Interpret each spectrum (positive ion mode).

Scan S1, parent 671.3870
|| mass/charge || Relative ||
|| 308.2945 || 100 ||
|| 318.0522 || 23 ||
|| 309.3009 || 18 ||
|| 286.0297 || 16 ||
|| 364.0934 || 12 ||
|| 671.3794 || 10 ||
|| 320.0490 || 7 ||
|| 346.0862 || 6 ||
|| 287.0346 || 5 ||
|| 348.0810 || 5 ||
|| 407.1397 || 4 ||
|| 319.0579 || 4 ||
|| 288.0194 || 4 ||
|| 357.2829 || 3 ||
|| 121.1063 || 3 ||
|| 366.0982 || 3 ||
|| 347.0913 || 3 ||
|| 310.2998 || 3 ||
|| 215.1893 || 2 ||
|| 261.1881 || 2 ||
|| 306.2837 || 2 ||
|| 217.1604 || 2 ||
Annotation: Ion formula probably C38H56ClN2O6+. It comes off at 827 s.
Ranked candidates for C38H55ClN2O6 [M+H]+: CCCCCCCCC=CCCCCCCCC(=O)NCCOCc1nc(C)c(C(=O)OC)c(-c2ccccc2Cl)c1C(=O)OCC (in silico), p=0.21; not listed, p=0.79
Assigned peaks: 308.2945 C20H38NO+; 318.0522 C16H13ClNO4+; 364.0934 C21H16O6+•; 407.1397 C20H24ClN2O5+; 671.3794 C38H56ClN2O6+ precursor

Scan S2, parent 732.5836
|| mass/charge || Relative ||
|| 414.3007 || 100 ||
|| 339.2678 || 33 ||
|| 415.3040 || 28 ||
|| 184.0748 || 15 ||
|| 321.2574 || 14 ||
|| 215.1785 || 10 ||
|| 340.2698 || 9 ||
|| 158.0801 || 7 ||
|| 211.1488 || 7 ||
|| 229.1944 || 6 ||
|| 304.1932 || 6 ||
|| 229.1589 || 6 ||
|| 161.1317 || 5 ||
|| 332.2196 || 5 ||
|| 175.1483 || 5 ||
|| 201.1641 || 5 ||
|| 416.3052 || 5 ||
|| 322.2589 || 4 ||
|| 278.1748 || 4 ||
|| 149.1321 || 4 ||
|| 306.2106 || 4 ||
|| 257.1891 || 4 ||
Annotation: Likely formula C44H77NO7 ([M+H]+, ion C44H78NO7+). It comes off at 829 s.
Ranked candidates for C44H77NO7 [M+H]+: CCCCCCC(O)CCCCCCCCCCC(=O)OC1CCC2(C)C(CCC3C2CC(O)C2(C)C(C(C)CCC(=O)NCC(=O)O)CCC32)C1 (in silico), p=0.16; not listed, p=0.84
Assigned peaks: 149.1321 C11H17+; 175.1483 C13H19+; 201.1641 C15H21+; 211.1488 C16H19+; 229.1589 C16H21O+; 278.1748 C16H24NO3+; 321.2574 C24H33+; 339.2678 C24H35O+; 414.3007 C26H40NO3+

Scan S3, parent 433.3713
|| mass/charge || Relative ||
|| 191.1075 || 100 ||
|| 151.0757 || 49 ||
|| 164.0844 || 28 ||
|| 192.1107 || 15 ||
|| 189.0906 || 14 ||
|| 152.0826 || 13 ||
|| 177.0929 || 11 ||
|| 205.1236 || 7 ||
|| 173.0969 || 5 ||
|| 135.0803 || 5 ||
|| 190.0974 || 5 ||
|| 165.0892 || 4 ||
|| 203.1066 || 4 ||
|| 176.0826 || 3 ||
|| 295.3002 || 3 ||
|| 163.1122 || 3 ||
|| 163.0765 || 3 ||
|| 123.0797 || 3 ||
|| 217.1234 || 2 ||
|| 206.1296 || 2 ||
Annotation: Ion formula probably C28H49O3+. Class: Prenol lipids. It comes off at 833 s.
Ranked candidates for C28H48O3 [M+H]+: 13'-Hydroxy-gamma-tocopherol, Cc1c(O)cc2c(c1C)OC(C)(CCCC(C)CCCC(C)CCCC(C)CO)CC2, p=0.10; Cc1c(O)cc2c(c1C)OC(C)(CCCC(C)CCCC(C)CCCC(C)C)C(O)C2 (in silico), p=0.03; Cc1cc(O)c(C)c2c1OC(C)(CCCC(C)CCCC(C)CCCC(C)CO)CC2 (in silico), p=0.03; not listed, p=0.84
Assigned peaks: 135.0803 C9H11O+; 151.0757 C9H11O2+; 152.0826 C9H12O2+•; 164.0844 C10H12O2+•; 173.0969 C12H13O+; 189.0906 C12H13O2+; 191.1075 C12H15O2+; 203.1066 C13H15O2+; 205.1236 C13H17O2+

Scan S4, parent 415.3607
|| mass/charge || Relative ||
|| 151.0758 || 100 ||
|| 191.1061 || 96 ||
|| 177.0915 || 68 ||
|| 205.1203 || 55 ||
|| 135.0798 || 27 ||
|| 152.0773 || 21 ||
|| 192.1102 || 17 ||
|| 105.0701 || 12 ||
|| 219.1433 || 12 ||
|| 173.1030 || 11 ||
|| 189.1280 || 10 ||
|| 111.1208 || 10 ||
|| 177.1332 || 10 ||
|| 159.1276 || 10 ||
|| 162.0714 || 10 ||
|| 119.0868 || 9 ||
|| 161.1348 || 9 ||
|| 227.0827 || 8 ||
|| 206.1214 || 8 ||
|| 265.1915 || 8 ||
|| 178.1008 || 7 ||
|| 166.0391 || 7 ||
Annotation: Ion formula probably C28H47O2+. This scan alone may not settle the call. It comes off at 833 s.
Ranked candidates for C28H46O2 [M+H]+: CC(C)=CCCC(C)CCCC(C)CCCC1(C)CCc2cc(O)c(C)c(C)c2O1, p=0.23; CC(C)=CCCC(C)CCCC(C)CCCC1(C)CCc2c(C)c(O)cc(C)c2O1, p=0.11; not listed, p=0.66
Assigned peaks: 105.0701 C8H9+; 135.0798 C9H11O+; 151.0758 C9H11O2+; 177.0915 C11H13O2+; 189.1280 C13H17O+; 191.1061 C12H15O2+

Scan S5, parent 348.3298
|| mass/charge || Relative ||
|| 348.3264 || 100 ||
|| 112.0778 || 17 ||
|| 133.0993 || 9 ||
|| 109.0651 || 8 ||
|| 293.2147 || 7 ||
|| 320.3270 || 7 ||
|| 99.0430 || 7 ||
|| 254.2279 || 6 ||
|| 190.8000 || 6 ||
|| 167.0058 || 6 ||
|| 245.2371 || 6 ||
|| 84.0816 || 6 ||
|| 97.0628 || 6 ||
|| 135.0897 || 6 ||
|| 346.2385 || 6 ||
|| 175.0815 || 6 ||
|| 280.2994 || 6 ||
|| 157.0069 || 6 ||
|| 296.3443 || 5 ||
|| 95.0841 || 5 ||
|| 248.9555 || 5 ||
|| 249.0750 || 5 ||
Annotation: Ion formula probably C23H42NO+. It comes off at 848 s.

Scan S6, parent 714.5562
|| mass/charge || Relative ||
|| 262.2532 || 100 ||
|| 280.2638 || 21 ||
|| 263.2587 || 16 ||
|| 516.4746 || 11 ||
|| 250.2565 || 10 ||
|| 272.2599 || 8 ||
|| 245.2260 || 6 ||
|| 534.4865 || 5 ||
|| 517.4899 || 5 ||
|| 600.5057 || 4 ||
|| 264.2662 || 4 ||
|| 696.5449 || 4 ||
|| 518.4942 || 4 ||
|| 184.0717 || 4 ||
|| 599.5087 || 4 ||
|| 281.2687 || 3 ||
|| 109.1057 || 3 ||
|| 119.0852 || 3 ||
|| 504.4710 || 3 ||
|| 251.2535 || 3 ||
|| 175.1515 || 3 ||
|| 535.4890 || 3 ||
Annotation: Likely formula C40H75NO9 ([M+H]+, ion C40H76NO9+). It comes off at 855 s.
Assigned peaks: 245.2260 C18H29+; 262.2532 C18H32N+; 272.2599 C16H34NO2+; 280.2638 C18H34NO+; 518.4942 C34H64NO2+; 696.5449 C40H74NO8+ (loss of H2O)

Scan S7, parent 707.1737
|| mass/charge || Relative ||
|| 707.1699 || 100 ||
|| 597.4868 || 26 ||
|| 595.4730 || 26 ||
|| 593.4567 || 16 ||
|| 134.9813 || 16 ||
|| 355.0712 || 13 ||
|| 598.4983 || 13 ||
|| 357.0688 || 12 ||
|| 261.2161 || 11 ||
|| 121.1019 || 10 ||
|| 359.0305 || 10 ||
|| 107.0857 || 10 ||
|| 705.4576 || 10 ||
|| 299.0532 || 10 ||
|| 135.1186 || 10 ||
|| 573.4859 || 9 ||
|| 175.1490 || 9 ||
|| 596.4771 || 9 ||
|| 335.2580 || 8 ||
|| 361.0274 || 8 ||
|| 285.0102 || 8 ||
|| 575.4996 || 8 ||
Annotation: Fragments with one fitting formula: 121.1019 C9H13+, 107.0857 C8H11+. No formula scored well. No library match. It comes off at 865 s.

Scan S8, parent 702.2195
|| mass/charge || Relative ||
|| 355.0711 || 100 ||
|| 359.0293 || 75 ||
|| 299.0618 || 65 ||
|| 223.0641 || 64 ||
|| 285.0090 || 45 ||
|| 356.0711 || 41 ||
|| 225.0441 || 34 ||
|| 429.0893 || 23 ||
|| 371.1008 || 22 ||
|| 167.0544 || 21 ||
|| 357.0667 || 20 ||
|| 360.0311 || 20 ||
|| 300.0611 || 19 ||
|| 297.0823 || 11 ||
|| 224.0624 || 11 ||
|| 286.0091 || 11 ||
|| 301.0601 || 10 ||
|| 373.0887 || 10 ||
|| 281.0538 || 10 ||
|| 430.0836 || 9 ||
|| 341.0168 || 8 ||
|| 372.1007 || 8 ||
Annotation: Reads as siloxane background ion. It comes off at 866 s.

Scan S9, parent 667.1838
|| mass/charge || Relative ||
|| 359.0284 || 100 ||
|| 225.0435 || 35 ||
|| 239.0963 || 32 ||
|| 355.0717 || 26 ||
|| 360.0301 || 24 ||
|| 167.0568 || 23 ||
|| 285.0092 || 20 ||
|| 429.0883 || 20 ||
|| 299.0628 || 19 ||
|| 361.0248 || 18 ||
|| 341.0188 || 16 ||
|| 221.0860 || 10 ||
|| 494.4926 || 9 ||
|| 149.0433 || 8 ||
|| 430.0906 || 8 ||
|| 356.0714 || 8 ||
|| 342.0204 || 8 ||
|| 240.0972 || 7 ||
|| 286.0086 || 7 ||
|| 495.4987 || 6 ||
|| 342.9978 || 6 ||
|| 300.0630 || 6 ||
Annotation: Reads as siloxane background ion. It comes off at 867 s.

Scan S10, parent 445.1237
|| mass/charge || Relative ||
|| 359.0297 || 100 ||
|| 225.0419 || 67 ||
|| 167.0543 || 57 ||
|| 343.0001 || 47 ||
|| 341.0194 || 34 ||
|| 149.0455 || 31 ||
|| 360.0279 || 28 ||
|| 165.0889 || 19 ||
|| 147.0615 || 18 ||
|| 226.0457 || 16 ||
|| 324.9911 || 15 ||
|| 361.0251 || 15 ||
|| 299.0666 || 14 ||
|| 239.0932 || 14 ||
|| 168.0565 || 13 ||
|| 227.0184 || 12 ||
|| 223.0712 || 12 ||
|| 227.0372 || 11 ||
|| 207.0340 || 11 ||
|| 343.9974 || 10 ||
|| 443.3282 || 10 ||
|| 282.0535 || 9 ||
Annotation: Reads as siloxane background ion. It comes off at 867 s.

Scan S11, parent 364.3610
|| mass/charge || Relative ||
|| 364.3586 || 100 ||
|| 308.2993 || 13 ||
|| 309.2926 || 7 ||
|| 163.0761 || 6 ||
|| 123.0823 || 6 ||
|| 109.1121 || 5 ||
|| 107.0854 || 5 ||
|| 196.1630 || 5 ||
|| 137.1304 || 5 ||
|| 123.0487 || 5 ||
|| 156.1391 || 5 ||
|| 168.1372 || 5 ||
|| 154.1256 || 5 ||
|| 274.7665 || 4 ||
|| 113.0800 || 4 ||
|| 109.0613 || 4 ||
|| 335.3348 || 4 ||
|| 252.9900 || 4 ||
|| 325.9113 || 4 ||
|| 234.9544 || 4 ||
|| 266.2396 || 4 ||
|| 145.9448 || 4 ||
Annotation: Ion formula probably C24H46NO+. This scan alone may not settle the call. It comes off at 869 s.

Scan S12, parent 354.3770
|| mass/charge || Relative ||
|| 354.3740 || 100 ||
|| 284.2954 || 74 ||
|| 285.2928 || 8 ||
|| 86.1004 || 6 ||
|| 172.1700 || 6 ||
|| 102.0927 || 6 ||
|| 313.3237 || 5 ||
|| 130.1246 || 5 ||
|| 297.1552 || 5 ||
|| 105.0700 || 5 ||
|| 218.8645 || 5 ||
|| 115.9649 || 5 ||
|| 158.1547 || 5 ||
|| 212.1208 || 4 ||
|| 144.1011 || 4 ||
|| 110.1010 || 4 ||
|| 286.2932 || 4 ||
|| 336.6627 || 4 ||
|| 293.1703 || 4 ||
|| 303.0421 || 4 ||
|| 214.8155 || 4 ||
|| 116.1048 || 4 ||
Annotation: Likely formula C23H47NO ([M+H]+, ion C23H48NO+). It comes off at 869 s.
Assigned peaks: 158.1547 C9H20NO+; 172.1700 C10H22NO+; 284.2954 C18H38NO+ (loss of C5H10); 354.3740 C23H48NO+ precursor

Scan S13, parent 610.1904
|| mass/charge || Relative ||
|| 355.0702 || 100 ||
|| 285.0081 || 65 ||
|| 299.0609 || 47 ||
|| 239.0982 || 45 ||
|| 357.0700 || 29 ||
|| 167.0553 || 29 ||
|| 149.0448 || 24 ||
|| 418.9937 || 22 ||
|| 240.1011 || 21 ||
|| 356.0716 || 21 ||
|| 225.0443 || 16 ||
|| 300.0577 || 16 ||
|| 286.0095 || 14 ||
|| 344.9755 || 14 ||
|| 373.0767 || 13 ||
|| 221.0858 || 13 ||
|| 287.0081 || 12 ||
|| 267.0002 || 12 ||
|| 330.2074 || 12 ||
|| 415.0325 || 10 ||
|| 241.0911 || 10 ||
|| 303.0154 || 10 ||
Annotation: Reads as siloxane background ion. This scan alone may not settle the call. It comes off at 870 s.

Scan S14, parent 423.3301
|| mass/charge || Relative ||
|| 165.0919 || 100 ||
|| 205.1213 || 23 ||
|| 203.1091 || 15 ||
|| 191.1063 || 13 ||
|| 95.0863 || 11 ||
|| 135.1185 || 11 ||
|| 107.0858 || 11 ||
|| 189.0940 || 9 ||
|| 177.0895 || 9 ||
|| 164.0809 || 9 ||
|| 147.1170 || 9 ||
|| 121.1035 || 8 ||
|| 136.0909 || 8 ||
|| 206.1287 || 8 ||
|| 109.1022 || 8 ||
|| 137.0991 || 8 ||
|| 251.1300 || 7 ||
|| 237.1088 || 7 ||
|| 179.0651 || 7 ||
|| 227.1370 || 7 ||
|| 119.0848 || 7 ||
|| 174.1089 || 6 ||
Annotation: Ion formula C29H43O2+; adduct and structure open. This scan alone may not settle the call. It comes off at 876 s.
Ranked candidates: Vatiquinone, CC(C)=CCCC(C)=CCCC(C)=CCCC(C)(O)CCC1=C(C)C(=O)C(C)=C(C)C1=O as [M+H-H2O]+, p=0.22; CC(C)=CCCC(C)=CC=CC(C)=CCCC1(C)CCc2c(C)c(O)c(C)c(C)c2O1 as [M+H]+, p=0.10; not listed, p=0.68
Assigned peaks: 95.0863 C7H11+; 107.0858 C8H11+; 109.1022 C8H13+; 119.0848 C9H11+; 147.1170 C11H15+; 165.0919 C10H13O2+; 191.1063 C12H15O2+

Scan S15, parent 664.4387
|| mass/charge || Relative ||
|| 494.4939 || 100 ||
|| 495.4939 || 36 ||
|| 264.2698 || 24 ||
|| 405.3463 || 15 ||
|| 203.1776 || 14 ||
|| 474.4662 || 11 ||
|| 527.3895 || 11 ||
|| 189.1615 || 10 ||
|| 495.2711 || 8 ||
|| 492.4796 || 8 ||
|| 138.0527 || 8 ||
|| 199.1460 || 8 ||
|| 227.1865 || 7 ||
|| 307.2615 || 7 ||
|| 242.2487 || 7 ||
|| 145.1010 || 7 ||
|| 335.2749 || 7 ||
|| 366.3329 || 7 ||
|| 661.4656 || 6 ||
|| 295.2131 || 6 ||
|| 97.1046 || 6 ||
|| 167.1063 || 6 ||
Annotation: Fragments with one fitting formula: 145.1010 C11H13+. No formula scored well. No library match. It comes off at 882 s.

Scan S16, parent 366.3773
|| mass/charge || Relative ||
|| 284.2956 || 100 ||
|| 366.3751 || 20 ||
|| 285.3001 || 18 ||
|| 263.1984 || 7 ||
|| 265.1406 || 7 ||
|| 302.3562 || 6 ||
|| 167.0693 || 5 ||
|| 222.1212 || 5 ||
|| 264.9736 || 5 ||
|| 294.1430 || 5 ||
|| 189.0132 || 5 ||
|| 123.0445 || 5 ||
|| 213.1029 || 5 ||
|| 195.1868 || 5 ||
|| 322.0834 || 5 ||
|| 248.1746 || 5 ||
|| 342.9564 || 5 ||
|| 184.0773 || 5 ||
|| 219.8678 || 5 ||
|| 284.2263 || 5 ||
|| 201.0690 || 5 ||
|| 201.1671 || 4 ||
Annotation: Likely formula C24H47NO ([M+H]+, ion C24H48NO+). This scan alone may not settle the call. It comes off at 882 s.
Ranked candidates for C24H47NO [M+H]+: N-cyclohexyloctadecanamide, CCCCCCCCCCCCCCCCCC(=O)NC1CCCCC1, p=0.23; not listed, p=0.77
Assigned peaks: 284.2956 C18H38NO+ (loss of C6H10); 366.3751 C24H48NO+ precursor

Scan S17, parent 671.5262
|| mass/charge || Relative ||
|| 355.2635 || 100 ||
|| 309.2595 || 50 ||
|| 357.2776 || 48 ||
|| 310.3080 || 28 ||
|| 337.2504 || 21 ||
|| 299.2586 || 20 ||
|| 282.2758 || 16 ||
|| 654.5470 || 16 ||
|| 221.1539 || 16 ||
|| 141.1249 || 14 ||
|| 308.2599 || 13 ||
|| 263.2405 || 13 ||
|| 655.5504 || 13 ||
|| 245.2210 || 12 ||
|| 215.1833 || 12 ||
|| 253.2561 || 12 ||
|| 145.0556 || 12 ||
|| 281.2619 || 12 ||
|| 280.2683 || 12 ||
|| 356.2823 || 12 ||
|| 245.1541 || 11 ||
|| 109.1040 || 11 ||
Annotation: No formula scored well. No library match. It comes off at 883 s.

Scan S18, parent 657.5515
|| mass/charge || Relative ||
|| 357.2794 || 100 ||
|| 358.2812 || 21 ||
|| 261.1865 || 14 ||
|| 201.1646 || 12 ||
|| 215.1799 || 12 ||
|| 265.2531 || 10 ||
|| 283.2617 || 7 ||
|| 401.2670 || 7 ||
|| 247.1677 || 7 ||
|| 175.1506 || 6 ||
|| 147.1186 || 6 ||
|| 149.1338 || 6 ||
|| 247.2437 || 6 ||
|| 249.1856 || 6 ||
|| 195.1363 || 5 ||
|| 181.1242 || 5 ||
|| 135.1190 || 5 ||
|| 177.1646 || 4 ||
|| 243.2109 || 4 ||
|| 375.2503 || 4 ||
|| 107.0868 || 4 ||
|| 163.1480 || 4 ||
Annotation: Likely formula C42H72O5 ([M+H]+, ion C42H73O5+). It comes off at 884 s.
Ranked candidates for C42H72O5 [M+H]+: CCCCCCCCC=CCCCCCCCC(=O)OC1CCC2(C)C(CCC3C2CC(O)C2(C)C(C(C)CCC(=O)O)CCC32)C1, p=0.30; CCCCCCCCC=CCCCCCCCC(=O)OC1CCC2(C)C(C1)CC(O)C1C2CCC2(C)C(C(C)CCC(=O)O)CCC12 (in silico), p=0.07; not listed, p=0.63
Assigned peaks: 149.1338 C11H17+; 177.1646 C13H21+; 201.1646 C15H21+; 215.1799 C16H23+; 243.2109 C18H27+; 247.2437 C18H31+; 249.1856 C16H25O2+; 261.1865 C17H25O2+; 265.2531 C18H33O+; 357.2794 C24H37O2+

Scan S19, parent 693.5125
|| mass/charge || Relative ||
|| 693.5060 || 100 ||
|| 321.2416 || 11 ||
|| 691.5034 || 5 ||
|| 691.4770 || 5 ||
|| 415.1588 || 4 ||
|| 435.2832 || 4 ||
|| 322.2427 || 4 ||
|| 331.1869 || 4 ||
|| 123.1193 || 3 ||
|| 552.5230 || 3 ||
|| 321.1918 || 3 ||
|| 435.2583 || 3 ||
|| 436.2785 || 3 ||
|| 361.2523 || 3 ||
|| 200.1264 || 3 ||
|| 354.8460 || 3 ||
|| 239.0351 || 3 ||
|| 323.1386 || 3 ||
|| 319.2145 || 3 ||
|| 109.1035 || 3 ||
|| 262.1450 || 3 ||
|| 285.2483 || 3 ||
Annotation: Ion formula C42H70NaO6+; adduct and structure open. This ion alone may not settle the call. It comes off at 884 s.

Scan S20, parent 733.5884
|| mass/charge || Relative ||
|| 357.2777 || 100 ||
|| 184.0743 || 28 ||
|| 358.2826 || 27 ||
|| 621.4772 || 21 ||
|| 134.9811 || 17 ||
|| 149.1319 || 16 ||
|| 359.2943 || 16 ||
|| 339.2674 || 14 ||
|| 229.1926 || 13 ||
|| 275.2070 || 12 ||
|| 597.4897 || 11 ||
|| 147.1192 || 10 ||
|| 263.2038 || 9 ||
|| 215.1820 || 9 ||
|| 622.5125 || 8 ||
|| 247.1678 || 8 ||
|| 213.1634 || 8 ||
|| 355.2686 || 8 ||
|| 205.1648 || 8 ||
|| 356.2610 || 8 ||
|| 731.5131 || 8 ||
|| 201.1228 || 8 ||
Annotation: No formula scored well. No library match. It comes off at 887 s.

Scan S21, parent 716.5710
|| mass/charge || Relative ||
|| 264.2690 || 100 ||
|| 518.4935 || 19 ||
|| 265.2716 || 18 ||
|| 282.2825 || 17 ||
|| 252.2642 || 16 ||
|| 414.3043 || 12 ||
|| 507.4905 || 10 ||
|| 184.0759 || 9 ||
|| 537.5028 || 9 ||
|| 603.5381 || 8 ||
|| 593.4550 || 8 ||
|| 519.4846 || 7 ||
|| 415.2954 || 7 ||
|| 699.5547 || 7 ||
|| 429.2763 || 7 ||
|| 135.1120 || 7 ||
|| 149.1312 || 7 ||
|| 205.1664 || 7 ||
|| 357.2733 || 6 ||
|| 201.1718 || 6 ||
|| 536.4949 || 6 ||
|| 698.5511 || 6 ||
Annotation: Tentatively the lipid HexCer 34:1;O3 (C40H77NO9, [M+H]+). It comes off at 891 s.
Assigned peaks: 184.0759 C12H10NO+; 264.2690 C18H34N+; 518.4935 C34H64NO2+; 537.5028 C38H65O+; 603.5381 C39H71O4+

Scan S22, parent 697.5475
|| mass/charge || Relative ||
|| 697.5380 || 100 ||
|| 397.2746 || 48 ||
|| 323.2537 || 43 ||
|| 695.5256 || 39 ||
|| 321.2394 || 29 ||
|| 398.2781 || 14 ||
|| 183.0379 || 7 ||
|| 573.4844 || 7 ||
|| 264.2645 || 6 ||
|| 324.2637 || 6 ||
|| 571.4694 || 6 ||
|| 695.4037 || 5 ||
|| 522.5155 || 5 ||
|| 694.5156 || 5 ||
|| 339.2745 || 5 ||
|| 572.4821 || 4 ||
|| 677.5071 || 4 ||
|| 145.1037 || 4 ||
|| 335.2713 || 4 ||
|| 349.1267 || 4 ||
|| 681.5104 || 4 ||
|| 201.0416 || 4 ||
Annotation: Ion formula probably C42H74NaO6+. This scan alone may not settle the call. It comes off at 892 s.

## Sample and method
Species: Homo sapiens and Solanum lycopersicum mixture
MS platform: maXis
Material: mixture of human serum (NIST SRM 1950), human fecal extracts and tomato seedling extract
Serum percent: 0
Extract: 70/30 methanol/water, SPE Oasis HLB
Project: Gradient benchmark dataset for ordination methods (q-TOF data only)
